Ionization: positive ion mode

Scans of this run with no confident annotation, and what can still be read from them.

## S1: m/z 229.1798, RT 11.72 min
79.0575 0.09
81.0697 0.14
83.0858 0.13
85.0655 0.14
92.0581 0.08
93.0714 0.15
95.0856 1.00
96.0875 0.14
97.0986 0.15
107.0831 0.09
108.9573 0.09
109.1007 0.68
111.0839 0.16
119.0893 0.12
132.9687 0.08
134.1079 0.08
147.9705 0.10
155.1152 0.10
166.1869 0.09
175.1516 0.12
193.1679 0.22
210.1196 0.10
By mass alone: 83.0858 C6H11+. Formula candidates: C13H25O3+ 0.08.

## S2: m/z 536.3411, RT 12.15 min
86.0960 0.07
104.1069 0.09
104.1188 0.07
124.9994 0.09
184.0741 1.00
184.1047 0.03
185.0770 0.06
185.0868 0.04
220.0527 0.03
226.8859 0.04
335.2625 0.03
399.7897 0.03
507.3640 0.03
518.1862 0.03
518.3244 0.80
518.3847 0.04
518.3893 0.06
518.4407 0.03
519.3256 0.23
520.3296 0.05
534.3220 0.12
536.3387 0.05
Likely formula C26H50NO8P ([M+H]+, ion C26H51NO8P+). Confidence 0.78.
Peak assignments: 536.3387: precursor | 518.3244: C26H49NO7P+ loss of H2O | 124.9994: C2H6O4P+ | 104.1069: C5H14NO+ | 86.0960: C5H12N+

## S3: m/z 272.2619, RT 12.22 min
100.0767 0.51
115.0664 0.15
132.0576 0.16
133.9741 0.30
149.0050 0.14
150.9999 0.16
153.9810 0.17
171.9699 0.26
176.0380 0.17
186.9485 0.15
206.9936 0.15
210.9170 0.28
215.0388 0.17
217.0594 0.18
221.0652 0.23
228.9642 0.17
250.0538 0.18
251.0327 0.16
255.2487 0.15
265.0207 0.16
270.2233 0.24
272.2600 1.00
Ion formula probably C16H34NO2+. Some main peaks are unassigned, so the spectrum may be mixed.

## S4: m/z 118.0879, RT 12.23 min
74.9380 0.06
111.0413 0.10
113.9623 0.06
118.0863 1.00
Ion formula probably C5H12NO2+.

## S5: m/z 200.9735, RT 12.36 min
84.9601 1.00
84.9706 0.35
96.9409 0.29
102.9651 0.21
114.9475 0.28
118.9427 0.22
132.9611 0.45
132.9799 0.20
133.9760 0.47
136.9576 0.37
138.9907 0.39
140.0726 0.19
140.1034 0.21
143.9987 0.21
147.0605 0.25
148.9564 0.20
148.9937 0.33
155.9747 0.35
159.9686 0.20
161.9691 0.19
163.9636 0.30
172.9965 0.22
No confident match or formula.

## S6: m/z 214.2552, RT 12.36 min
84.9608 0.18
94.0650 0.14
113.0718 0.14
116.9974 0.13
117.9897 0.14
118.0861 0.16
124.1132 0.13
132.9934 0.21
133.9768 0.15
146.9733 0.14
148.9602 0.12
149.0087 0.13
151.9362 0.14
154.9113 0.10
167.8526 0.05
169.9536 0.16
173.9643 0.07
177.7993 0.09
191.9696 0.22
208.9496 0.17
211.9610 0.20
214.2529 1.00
Ion formula probably C14H32N+. Some main peaks are unassigned, so the spectrum may be mixed.

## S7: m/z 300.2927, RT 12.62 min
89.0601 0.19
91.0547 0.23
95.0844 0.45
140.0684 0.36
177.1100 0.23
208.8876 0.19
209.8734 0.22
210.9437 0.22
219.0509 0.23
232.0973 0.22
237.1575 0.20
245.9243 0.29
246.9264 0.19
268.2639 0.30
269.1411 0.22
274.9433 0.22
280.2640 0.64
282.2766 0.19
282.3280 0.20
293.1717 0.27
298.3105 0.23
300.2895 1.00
Composition C18H38NO2+; not identified further. Some main peaks are unassigned, so the spectrum may be mixed.

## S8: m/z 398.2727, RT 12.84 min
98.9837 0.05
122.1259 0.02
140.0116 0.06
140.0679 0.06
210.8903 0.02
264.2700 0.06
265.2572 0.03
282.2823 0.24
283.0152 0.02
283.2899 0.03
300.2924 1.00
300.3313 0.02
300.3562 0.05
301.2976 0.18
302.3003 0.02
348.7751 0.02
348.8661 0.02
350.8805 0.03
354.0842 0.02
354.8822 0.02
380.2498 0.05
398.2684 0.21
Likely the lipid SPBP 18:0;O3 (C18H40NO6P, [M+H]+). Confidence 0.79.
Peak assignments: 398.2684: precursor | 300.2924: C18H38NO2+ loss of H3PO4 | 98.9837: H4O4P+

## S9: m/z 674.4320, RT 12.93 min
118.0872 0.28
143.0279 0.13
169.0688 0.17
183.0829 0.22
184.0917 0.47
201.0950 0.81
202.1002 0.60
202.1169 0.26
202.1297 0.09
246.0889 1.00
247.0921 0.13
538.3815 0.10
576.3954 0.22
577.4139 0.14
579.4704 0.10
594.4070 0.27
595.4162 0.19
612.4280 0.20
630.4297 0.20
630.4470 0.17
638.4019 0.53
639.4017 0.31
Precursor loses 2 H2O to 638.4019. By mass alone: 118.0872 C5H12NO2+.

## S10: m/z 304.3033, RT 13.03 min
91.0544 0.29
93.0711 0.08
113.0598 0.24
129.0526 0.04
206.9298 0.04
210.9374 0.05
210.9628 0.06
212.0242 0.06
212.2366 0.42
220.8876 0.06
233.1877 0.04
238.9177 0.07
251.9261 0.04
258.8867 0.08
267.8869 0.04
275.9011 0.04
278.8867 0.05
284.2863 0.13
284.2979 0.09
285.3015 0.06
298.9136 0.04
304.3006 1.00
Tentatively Benzododecinium, CCCCCCCCCCCC[N+](C)(C)Cc1ccccc1 or a related isomer (C21H38N, [M]+).

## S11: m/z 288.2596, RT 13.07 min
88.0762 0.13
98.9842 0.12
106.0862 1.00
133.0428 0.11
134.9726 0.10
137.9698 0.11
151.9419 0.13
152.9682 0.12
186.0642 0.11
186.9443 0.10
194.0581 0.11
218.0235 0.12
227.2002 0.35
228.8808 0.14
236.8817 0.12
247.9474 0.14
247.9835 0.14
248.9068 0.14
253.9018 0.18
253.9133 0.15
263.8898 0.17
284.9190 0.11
By mass alone: 88.0762 C4H10NO+.

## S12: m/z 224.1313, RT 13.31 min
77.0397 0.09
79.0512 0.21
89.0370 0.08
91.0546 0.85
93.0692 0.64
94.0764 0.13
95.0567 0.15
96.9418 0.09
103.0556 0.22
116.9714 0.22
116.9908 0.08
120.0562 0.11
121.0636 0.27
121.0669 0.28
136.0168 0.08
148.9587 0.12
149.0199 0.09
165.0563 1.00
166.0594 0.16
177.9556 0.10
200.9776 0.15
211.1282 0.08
Ion formula probably C12H18NO3+. Confidence 0.88.
Peak assignments: 165.0563: C9H9O3+ loss of C3H9N | 121.0636: C8H9O+ | 103.0556: C8H7+ | 93.0692: C7H9+ | 91.0546: C7H7+ | 89.0370: C7H5+ | 77.0397: C6H5+

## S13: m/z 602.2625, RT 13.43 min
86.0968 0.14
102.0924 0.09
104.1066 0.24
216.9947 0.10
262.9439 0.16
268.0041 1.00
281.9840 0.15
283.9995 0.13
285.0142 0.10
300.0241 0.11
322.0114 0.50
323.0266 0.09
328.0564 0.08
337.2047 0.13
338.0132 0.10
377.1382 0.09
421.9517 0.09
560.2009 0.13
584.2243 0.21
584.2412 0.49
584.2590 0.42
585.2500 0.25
By mass alone: 104.1066 C5H14NO+, 86.0968 C5H12N+.

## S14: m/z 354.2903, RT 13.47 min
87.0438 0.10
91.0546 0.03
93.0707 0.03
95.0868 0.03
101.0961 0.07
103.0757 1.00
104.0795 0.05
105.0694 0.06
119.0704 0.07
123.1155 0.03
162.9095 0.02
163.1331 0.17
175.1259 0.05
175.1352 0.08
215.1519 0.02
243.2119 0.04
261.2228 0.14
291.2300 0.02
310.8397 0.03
Ion formula probably C17H40NO6+. Confidence 0.71.
Possible structures for C17H36O6 [M+NH4]+ (probability): CCCCOCCOCCOCOCCOCCOCCCC: 0.45 | CC(C)COCCOCCOCOCCOCCOCC(C)C: 0.03 | something else: 0.52
Peak assignments: 163.1331: C8H19O3+ | 119.0704: C5H11O3+ | 105.0694: C8H9+ | 103.0757: C5H11O2+ | 101.0961: C6H13O+ | 87.0438: C4H7O2+

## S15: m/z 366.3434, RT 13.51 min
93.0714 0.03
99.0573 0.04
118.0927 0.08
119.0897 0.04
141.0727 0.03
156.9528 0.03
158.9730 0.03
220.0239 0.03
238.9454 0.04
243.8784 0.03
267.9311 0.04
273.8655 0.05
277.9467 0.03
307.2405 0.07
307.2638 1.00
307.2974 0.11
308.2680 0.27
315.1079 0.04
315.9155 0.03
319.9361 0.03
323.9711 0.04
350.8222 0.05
Formula candidates: C23H44NO2+ 0.20.

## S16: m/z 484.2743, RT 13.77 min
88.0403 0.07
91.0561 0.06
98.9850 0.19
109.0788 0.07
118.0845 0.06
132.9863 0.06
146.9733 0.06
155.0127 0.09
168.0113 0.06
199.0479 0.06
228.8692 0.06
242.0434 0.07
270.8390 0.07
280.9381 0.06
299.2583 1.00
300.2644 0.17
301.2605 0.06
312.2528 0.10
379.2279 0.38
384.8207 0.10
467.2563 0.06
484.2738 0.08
Ion formula probably C21H43NO9P+. Confidence 0.58.
Peak assignments: 379.2279: C18H36O6P+ | 312.2528: C18H34NO3+ | 299.2583: C18H35O3+ | 118.0845: C5H12NO2+ | 98.9850: H4O4P+ | 91.0561: C7H7+ | 88.0403: C3H6NO2+

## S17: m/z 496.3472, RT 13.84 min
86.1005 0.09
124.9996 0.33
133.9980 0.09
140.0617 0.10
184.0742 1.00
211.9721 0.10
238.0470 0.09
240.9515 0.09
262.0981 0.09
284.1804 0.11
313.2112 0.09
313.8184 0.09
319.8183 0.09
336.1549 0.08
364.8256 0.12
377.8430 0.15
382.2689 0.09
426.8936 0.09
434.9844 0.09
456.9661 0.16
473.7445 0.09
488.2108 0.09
Ion formula probably C24H51NO7P+. A better scan would help confirm this. Confidence 0.81.
Peak assignments: 382.2689: C18H41NO5P+ | 313.2112: C14H34O5P+ | 238.0470: C7H13NO6P+ | 124.9996: C2H6O4P+

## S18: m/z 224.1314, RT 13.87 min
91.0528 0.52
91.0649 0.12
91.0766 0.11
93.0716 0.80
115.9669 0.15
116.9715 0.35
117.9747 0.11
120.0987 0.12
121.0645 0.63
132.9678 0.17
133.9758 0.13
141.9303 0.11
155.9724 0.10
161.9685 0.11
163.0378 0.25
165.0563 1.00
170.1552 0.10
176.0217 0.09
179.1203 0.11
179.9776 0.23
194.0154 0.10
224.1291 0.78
Ion formula probably C12H18NO3+. Confidence 0.59.
Peak assignments: 224.1291: precursor | 165.0563: C9H9O3+ loss of C3H9N | 121.0645: C8H9O+ | 93.0716: C7H9+ | 91.0766: C4H11O2+ | 91.0528: C7H7+

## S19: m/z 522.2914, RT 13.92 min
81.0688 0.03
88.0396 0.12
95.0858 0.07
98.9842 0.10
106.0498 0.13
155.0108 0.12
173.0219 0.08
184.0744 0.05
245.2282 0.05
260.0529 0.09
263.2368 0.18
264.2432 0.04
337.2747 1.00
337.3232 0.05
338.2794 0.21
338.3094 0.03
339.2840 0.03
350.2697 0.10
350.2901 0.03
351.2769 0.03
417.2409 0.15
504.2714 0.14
Likely the lipid LPS 18:2 (C24H44NO9P, [M+H]+). Confidence 0.70.
Peak assignments: 504.2714: C24H43NO8P+ loss of H2O | 417.2409: C21H38O6P+ | 350.2697: C21H36NO3+ | 337.2747: C21H37O3+ | 263.2368: C18H31O+ | 245.2282: C18H29+ | 155.0108: C3H8O5P+ | 106.0498: C3H8NO3+ | 98.9842: H4O4P+ | 95.0858: C7H11+ | 88.0396: C3H6NO2+

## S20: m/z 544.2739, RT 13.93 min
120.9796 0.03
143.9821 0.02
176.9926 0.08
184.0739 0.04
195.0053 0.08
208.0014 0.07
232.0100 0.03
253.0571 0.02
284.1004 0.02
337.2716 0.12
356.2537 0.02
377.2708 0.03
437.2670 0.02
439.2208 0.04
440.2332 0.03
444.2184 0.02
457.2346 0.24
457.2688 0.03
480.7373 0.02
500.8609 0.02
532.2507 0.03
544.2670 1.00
Tentatively the lipid LPS 18:2 (C24H44NO9P, [M+Na]+). This ion alone may not settle the call. Confidence 0.62.
Peak assignments: 544.2670: precursor | 176.9926: C3H7NaO5P+ | 143.9821: C2H4NNaO3P+

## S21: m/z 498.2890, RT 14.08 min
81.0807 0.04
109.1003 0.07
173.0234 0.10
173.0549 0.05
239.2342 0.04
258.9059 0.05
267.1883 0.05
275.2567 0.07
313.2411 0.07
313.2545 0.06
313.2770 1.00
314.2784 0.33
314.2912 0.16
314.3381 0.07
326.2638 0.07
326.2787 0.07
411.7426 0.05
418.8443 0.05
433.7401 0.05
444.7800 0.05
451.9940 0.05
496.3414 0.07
Ion formula probably C22H45NO9P+. Class: Glycerophospholipids. Confidence 0.59.
Peak assignments: 313.2770: C19H37O3+ | 275.2567: C16H35O3+ | 109.1003: C8H13+

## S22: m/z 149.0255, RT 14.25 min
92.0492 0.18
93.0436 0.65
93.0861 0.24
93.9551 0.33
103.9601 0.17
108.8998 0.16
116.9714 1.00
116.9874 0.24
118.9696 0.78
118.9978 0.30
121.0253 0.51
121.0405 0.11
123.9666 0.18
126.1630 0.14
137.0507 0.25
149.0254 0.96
Ion formula probably C8H5O3+. A better scan would help confirm this. Some main peaks are unassigned, so the spectrum may be mixed.
